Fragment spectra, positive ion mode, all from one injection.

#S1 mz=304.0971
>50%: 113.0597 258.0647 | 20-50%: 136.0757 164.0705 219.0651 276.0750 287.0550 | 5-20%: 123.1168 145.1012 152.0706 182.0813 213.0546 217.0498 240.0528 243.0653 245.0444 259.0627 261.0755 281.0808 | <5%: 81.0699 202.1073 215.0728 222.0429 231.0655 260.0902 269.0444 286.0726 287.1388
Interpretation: Likely metal adduct ion. tR 3.3 min.

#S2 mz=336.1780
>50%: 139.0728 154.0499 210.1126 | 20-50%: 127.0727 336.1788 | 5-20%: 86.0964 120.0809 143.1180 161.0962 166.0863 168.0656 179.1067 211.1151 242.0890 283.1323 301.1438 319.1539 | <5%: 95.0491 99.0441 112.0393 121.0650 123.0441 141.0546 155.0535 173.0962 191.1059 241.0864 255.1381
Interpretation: Tentative composition C16H27NNaO5+. This ion alone may not settle the call. tR 3.3 min.
Annotated peaks: 86.0964 = C5H12N+; 95.0491 = C6H7O+; 99.0441 = C5H7O2+; 112.0393 = C5H6NO2+; 120.0809 = C8H10N+; 121.0650 = C8H9O+; 127.0727 = C5H12NaO2+; 139.0728 = C6H12NaO2+ (C10H15NO3 lost); 141.0546 = C7H9O3+ (C9H18NNaO2 lost); 154.0499 = C7H8NO3+ (C9H19NaO2 lost); 161.0962 = C11H13O+ (C5H14NNaO4 lost); 166.0863 = C9H12NO2+ (C7H15NaO3 lost); 168.0656 = C8H10NO3+ (C8H17NaO2 lost); 173.0962 = C12H13O+ (C4H14NNaO4 lost); 179.1067 = C11H15O2+ (C5H12NNaO3 lost); 191.1059 = C12H15O2+ (C4H12NNaO3 lost); 210.1126 = C11H16NO3+ (C5H11NaO2 lost); 336.1788 = C16H27NNaO5+ (precursor)

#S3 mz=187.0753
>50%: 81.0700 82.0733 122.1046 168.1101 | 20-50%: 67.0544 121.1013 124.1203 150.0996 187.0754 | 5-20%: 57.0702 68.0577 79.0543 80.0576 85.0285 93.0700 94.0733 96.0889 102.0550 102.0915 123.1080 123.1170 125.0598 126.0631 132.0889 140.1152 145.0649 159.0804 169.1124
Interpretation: Tentative composition C12H11O2+. This scan alone may not settle the call. Much of the strong signal is not assigned to this ion. tR 3.3 min.

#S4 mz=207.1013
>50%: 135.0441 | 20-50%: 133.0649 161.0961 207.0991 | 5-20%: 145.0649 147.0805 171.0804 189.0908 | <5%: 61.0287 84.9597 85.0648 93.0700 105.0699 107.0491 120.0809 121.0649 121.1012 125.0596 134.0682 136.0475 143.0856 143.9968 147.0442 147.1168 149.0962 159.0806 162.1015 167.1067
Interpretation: The ion is C12H15O3+. This scan alone may not settle the call. tR 3.3 min.
Annotated peaks: 133.0649 = C9H9O+ (C3H6O2 lost); 135.0441 = C8H7O2+ (C4H8O lost); 143.0856 = C11H11+ (CH2O2 + H2O lost); 145.0649 = C10H9O+ (C2H6O2 lost); 147.0805 = C10H11O+ (C2H4O2 lost); 161.0961 = C11H13O+ (CH2O2 lost); 171.0804 = C12H11O+ (2 H2O lost); 189.0908 = C12H13O2+ (H2O lost)

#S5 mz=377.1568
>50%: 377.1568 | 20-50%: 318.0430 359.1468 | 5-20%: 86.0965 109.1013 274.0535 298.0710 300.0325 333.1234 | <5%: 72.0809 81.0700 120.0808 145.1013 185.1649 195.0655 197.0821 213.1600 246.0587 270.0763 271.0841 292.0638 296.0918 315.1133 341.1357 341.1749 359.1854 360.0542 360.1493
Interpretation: Losses from the precursor: H2O to 359.1468. Low-mass fragments fit 145.1013 C11H13+, 120.0808 C8H10N+, 109.1013 C8H13+, 86.0965 C5H12N+, 81.0700 C6H9+, 72.0809 C4H10N+. Often a marker: 86.0965 (leucine or isoleucine immonium); isomers are possible. tR 3.3 min.

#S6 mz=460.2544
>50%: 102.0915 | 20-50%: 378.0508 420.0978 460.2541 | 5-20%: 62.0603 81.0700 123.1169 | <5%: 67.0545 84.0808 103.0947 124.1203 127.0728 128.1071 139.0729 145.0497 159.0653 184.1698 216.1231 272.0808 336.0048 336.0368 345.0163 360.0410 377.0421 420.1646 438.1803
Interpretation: Ion C22H38NO9+, likely [M+H]+ of C22H37NO9; structure open. This scan alone may not settle the call. tR 3.3 min.
Annotated peaks: 62.0603 = C2H8NO+; 81.0700 = C6H9+; 102.0915 = C5H12NO+; 123.1169 = C9H15+; 128.1071 = C7H14NO+; 159.0653 = C7H11O4+; 460.2541 = C22H38NO9+ (precursor)
Structure candidates for C22H37NO9 [M+H]+, most likely first: COC(=O)CCC(=O)OCCOC(=O)CCC(=O)OCCN1C(C)(C)CC(O)CC1(C)C (in silico), p=13%; something else, p=87%

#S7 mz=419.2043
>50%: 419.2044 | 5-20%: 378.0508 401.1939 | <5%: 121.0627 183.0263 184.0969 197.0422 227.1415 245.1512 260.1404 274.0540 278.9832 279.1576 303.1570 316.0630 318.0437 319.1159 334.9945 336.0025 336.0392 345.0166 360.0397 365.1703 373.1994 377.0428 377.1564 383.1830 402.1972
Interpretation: Ion C21H32NaO7+, likely [M+Na]+ of C21H32O7; structure open. tR 3.3 min.

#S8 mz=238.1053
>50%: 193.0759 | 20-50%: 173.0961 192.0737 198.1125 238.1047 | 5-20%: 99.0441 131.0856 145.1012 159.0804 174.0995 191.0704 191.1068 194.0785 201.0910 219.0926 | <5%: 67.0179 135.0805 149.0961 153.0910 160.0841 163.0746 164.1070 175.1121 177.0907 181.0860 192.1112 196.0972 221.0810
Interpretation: Low-mass fragments fit 99.0441 C5H7O2+. tR 3.4 min.

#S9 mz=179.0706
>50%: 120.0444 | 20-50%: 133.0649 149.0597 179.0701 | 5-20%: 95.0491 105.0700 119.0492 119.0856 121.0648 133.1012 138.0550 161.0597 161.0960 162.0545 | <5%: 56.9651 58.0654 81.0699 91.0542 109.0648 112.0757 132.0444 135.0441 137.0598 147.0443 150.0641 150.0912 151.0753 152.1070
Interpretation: Ion C10H11O3+, likely [M+H]+ of C10H10O3; structure open. tR 3.4 min.

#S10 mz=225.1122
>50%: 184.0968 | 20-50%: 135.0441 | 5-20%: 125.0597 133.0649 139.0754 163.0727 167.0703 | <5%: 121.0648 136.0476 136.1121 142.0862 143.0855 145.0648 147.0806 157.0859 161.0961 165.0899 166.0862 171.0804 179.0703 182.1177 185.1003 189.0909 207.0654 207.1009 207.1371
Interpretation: Ion C12H17O4+, likely [M+H]+ of C12H16O4; structure open. Much of the strong signal is not assigned to this ion. tR 3.4 min.

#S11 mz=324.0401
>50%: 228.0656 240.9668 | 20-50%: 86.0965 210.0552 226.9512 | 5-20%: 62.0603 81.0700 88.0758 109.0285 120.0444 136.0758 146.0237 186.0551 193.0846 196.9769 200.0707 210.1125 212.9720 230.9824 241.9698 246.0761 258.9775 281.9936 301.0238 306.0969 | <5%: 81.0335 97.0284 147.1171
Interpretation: Low-mass fragments fit 136.0758 C8H10NO+, 109.0285 C6H5O2+, 88.0758 C4H10NO+, 86.0965 C5H12N+, 81.0700 C6H9+, 62.0603 C2H8NO+. tR 3.4 min.

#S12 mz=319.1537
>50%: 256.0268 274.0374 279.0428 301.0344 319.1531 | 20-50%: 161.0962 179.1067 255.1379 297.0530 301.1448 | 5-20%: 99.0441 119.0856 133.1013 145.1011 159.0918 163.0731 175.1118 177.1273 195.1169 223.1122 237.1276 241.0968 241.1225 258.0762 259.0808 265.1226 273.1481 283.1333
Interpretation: Ion C18H23O5+, likely [M+H]+ of C18H22O5; structure open. Much of the strong signal is not assigned to this ion. tR 3.4 min.

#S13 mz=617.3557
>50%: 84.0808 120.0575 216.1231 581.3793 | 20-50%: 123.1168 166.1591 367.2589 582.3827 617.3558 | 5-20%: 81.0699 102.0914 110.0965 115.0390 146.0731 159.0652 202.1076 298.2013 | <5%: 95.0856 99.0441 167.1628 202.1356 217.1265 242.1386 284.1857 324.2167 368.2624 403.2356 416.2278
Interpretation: Losses from the precursor: HCl to 581.3793. Low-mass fragments fit 166.1591 C11H20N+, 159.0652 C7H11O4+, 123.1168 C9H15+, 115.0390 C5H7O3+, 110.0965 C7H12N+, 102.0914 C5H12NO+, 84.0808 C5H10N+, 81.0699 C6H9+. Often a marker: 84.0808 (lysine or pipecolate immonium); isomers are possible. tR 3.4 min.

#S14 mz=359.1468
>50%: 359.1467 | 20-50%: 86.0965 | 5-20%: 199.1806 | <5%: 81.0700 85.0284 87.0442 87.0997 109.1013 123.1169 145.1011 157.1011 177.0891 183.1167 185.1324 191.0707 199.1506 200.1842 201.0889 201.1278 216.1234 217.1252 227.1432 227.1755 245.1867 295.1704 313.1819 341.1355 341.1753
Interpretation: Losses from the precursor: H2O to 341.1355. Low-mass fragments fit 157.1011 C12H13+, 145.1011 C11H13+, 123.1169 C9H15+, 109.1013 C8H13+, 87.0442 C4H7O2+, 86.0965 C5H12N+, 85.0284 C4H5O2+, 81.0700 C6H9+. Often a marker: 86.0965 (leucine or isoleucine immonium); isomers are possible. tR 3.4 min.

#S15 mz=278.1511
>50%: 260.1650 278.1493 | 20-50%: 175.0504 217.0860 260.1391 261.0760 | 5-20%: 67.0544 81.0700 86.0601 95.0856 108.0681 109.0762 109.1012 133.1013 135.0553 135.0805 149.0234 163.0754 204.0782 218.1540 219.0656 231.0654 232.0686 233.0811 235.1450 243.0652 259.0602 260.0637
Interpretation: Losses from the precursor: HNCO to 235.1450. Low-mass fragments fit 135.0805 C9H11O+, 133.1013 C10H13+, 109.1012 C8H13+, 109.0762 C6H9N2+, 95.0856 C7H11+, 86.0601 C4H8NO+, 81.0700 C6H9+, 67.0544 C5H7+. tR 3.4 min.

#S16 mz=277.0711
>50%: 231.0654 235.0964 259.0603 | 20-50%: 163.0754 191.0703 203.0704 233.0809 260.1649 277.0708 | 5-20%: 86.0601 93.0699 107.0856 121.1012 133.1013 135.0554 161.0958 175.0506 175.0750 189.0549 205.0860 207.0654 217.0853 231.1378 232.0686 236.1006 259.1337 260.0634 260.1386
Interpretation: Ion C14H13O6+, likely [M+H]+ of C14H12O6; structure open. tR 3.4 min.
Annotated peaks: 93.0699 = C7H9+ (C7H4O6 lost); 161.0958 = C11H13O+ (C3O5 lost); 163.0754 = C10H11O2+ (C4H2O4 lost); 175.0750 = C11H11O2+ (C3H2O4 lost); 189.0549 = C11H9O3+ (C3H4O3 lost); 191.0703 = C11H11O3+ (C3H2O3 lost); 203.0704 = C12H11O3+ (C2H2O3 lost); 205.0860 = C12H13O3+ (C2O3 lost); 207.0654 = C11H11O4+ (C3H2O2 lost); 231.0654 = C13H11O4+ (CH2O2 lost); 233.0809 = C13H13O4+ (CO2 lost); 259.0603 = C14H11O5+ (H2O lost); 277.0708 = C14H13O6+ (precursor)

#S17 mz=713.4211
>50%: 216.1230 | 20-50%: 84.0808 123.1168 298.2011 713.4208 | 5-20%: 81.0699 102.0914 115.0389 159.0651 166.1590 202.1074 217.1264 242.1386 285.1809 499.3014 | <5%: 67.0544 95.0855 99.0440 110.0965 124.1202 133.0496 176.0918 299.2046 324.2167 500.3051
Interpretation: Tentative composition C36H61N2O12+. tR 3.4 min.
Annotated peaks: 81.0699 = C6H9+; 84.0808 = C5H10N+; 102.0914 = C5H12NO+; 115.0389 = C5H7O3+; 123.1168 = C9H15+; 159.0651 = C7H11O4+; 166.1590 = C11H20N+; 202.1074 = C9H16NO4+; 216.1230 = C10H18NO4+; 242.1386 = C12H20NO4+; 285.1809 = C14H25N2O4+; 298.2011 = C16H28NO4+; 499.3014 = C25H43N2O8+; 713.4208 = C36H61N2O12+ (precursor)

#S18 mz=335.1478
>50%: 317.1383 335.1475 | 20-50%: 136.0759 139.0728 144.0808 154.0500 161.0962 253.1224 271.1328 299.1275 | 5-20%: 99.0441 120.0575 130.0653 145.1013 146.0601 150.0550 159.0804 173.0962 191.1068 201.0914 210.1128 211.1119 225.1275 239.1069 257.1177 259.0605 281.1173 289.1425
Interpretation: Losses from the precursor: H2O to 317.1383, 2 H2O to 299.1275, 3 H2O to 281.1173, CH2O2 + H2O to 271.1328. Low-mass fragments fit 154.0500 C7H8NO3+, 145.1013 C11H13+, 144.0808 C10H10N+, 136.0759 C8H10NO+, 130.0653 C9H8N+, 99.0441 C5H7O2+. Often a marker: 136.0759 (tyrosine immonium), 130.0653 (indole methylene); isomers are possible. tR 3.4 min.

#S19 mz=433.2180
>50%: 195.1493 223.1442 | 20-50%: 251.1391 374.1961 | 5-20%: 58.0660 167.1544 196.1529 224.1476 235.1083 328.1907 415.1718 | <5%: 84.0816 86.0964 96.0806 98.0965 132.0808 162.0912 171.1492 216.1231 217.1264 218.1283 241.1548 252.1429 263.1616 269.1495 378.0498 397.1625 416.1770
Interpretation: Low-mass fragments fit 167.1544 C10H19N2+. Ranked ion formulas (unconfirmed): C19H33N2O9+ (62% of fragment height). tR 3.5 min.

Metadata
Organism or sample type: Alternaria
Mass spectrometer: Q Exactive
Study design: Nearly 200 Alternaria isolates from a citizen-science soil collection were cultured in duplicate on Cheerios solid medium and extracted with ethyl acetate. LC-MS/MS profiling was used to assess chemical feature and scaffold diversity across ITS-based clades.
Sample: method: C18 reverse phase, positive ESI, Q Exactive; extract: ethyl acetate; material: fungal culture extract; time: 3 weeks
Title: Chemical and Genetic Fungal Diversity
Tags: LCMS, ALTERNARIA
